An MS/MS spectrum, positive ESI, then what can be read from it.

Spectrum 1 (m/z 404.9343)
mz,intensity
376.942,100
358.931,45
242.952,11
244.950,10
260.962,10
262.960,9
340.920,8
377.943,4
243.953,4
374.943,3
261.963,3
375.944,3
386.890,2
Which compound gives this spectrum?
Likely inorganic or metal-containing ion. RT 1.3 min.

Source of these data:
Source given for the study: cereal vinegar sediment (food)
Acquired on: Q Exactive HF-X
Material: cereal vinegar sediment
Method: positive mode, HSS T3, Q Exactive HF-X
Extract: 80% methanol
Study: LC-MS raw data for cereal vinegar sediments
Keywords: cereal vinegar sediment, LC-MS
